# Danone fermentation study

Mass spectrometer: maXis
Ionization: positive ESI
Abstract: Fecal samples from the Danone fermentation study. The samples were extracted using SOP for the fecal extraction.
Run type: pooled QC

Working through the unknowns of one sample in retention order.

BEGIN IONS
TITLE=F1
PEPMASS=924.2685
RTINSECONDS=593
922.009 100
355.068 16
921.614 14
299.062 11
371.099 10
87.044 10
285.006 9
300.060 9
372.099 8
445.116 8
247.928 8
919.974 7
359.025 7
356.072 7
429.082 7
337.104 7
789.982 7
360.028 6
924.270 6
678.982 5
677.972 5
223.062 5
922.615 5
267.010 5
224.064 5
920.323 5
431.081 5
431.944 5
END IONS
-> Likely siloxane background ion. This scan alone may not settle the call.

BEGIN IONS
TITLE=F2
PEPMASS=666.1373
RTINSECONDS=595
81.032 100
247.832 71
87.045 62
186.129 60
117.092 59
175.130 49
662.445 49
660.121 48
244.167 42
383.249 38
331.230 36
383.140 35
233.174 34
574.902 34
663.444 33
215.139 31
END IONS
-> Likely inorganic or metal-containing ion. This scan alone may not settle the call.

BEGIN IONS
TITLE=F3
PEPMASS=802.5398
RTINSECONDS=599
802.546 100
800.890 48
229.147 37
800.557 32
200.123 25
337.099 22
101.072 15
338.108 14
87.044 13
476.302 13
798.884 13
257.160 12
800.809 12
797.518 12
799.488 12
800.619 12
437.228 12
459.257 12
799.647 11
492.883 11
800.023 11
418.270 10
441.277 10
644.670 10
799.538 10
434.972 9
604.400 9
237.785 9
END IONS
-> Fragments with one fitting formula: 101.072 C4H9N2O+, 87.044 C4H7O2+.

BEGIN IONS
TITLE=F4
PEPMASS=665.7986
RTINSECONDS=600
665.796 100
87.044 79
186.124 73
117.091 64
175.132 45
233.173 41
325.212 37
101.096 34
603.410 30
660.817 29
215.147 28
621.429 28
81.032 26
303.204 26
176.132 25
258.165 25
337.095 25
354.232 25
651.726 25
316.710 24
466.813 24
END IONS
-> Likely inorganic or metal-containing ion. This scan alone may not settle the call.

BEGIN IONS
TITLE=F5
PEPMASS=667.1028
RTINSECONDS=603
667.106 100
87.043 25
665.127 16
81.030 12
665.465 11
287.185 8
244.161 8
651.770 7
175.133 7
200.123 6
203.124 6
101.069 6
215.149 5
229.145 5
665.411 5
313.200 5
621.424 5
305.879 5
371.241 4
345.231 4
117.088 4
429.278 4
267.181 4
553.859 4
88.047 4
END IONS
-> Likely inorganic or metal-containing ion. This scan alone may not settle the call.

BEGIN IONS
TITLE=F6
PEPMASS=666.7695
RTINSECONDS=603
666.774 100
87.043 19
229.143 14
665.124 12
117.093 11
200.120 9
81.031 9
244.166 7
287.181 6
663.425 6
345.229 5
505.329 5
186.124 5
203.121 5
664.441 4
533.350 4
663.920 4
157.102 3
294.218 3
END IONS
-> Likely inorganic or metal-containing ion. This scan alone may not settle the call.

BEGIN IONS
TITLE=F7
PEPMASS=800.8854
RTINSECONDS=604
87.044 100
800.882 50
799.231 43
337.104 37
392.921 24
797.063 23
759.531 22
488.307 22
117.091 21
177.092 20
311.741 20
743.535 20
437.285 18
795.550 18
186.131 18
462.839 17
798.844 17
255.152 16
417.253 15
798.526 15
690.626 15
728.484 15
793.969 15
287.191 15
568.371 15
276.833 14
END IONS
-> Fragments with one fitting formula: 117.091 C6H13O2+, 87.044 C4H7O2+.

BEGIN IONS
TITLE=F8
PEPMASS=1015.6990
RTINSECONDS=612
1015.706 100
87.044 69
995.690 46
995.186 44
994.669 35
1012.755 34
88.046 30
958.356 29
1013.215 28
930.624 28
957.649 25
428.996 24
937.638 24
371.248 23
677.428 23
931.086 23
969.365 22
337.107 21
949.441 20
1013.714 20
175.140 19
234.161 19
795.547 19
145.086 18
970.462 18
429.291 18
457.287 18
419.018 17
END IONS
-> Mass differences fit HF to 995.690. Fragments with one fitting formula: 145.086 C7H13O3+, 87.044 C4H7O2+.

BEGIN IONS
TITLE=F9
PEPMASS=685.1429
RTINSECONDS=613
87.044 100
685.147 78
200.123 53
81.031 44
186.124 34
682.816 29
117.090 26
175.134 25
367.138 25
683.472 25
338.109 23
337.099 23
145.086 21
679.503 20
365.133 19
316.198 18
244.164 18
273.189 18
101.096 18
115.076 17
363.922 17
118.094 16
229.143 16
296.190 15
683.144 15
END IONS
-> Fragments with one fitting formula: 145.086 C7H13O3+, 115.076 C6H11O2+, 87.044 C4H7O2+.

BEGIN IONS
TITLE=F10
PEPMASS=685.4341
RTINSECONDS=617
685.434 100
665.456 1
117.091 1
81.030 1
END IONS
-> Best ion formula, uncertain: C42H63NaO4P+. This ion alone may not settle the call.

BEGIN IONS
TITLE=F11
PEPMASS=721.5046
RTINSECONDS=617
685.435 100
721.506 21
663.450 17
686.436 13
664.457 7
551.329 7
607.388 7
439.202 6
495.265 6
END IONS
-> Best ion formula, uncertain: C44H70N2O4P+. This ion alone may not settle the call. Some main peaks are unassigned, so the spectrum may be mixed.

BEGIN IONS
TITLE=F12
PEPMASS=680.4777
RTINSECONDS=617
663.451 100 C42H64O4P+ (NH3 lost)
365.135 84
551.327 62 C34H48O4P+ (C8H19N lost)
337.105 52
495.264 48 C30H40O4P+ (C12H27N lost)
664.453 47
439.205 36 C26H32O4P+
607.388 27 C38H56O4P+ (C4H11N lost)
383.142 25 C22H24O4P+
677.408 23
327.076 22 C18H16O4P+
496.269 20
552.334 19 C34H49O4P+•
678.411 18
366.137 16
440.204 10
608.382 10 C37H55NO4P+ (C5H12 lost)
665.464 10
175.133 7
384.143 6
87.044 6
338.107 6
663.364 6
244.165 5
117.093 5
328.080 4
END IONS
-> Likely Tris(2,4-di-tert-butylphenyl)phosphate, CC(C)(C)c1ccc(OP(=O)(Oc2ccc(C(C)(C)C)cc2C(C)(C)C)Oc2ccc(C(C)(C)C)cc2C(C)(C)C)c(C(C)(C)C)c1 (C42H63O4P, [M+NH4]+). Likely class: Organic phosphoric acids and derivatives.
Chance of each structure for C42H63O4P [M+NH4]+: Tris(2,4-di-tert-butylphenyl)phosphate, CC(C)(C)c1ccc(OP(=O)(Oc2ccc(C(C)(C)C)cc2C(C)(C)C)Oc2ccc(C(C)(C)C)cc2C(C)(C)C)c(C(C)(C)C)c1 0.79 | something else 0.21

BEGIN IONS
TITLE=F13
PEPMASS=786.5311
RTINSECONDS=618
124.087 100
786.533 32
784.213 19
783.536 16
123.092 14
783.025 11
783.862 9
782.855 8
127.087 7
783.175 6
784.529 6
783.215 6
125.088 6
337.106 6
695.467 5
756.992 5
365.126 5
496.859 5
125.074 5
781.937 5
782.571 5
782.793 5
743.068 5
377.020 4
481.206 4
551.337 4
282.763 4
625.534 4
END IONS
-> Fragments with one fitting formula: 124.087 C6H10N3+, 123.092 C7H11N2+.

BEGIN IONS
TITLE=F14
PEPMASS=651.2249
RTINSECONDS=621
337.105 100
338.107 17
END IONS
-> Ranked ion formulas (unconfirmed): C35H41O8P2+, score 0.12.

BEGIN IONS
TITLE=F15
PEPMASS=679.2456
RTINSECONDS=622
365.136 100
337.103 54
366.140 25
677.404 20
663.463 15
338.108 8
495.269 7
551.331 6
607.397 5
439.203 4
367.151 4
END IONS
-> Best ion formula, uncertain: C35H35N8O5S+. This scan alone may not settle the call.
Chance of each structure for C35H34N8O5S [M+H]+: [C-]#[N+]C(=Cc1cc2c(s1)-c1ccc(N(C)CCOC(=O)NCc3ccc(COc4nc(N)nc5nc[nH]c45)cc3)cc1C2(C)C)C(=O)OC 0.13 | COC(=O)C(C#N)=Cc1cc2c(s1)-c1ccc(N(C)CCOC(=O)NCc3ccc(COc4nc(N)nc5nc[nH]c45)cc3)cc1C2(C)C 0.08 | something else 0.79

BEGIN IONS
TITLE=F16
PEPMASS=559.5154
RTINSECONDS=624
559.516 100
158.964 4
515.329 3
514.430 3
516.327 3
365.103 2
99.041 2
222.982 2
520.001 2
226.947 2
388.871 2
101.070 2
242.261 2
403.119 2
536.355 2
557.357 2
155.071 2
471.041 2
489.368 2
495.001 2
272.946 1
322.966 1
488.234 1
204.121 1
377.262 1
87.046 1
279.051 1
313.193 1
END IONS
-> Composition C34H68N2NaO2+; not identified further. This ion alone may not settle the call.

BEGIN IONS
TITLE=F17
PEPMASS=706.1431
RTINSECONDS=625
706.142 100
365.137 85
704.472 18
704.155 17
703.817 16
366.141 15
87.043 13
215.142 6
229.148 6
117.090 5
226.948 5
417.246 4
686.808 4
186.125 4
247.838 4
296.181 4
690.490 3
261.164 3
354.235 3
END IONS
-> Fragments with one fitting formula: 87.043 C4H7O2+. Ranked ion formulas (unconfirmed): C31H32NO16S+, score 0.14.

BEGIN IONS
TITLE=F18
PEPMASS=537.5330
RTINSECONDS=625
282.279 100 C18H36NO+
537.534 46 C34H69N2O2+ (precursor)
283.283 31
299.308 16
281.296 11
END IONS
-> Tentatively N-[2-(hexadecanoylamino)ethyl]hexadecanamide, CCCCCCCCCCCCCCCC(=O)NCCNC(=O)CCCCCCCCCCCCCCC or a related isomer (C34H68N2O2, [M+H]+). This scan alone may not settle the call.
Chance of each structure for C34H68N2O2 [M+H]+: N-[2-(hexadecanoylamino)ethyl]hexadecanamide, CCCCCCCCCCCCCCCC(=O)NCCNC(=O)CCCCCCCCCCCCCCC 0.69 | something else 0.31

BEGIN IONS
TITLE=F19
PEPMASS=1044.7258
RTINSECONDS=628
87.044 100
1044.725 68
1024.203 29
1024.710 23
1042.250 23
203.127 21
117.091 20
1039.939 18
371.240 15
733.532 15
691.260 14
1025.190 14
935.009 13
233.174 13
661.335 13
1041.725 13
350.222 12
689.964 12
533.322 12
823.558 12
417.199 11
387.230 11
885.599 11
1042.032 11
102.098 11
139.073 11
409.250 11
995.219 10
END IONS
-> Fragments with one fitting formula: 117.091 C6H13O2+, 87.044 C4H7O2+.
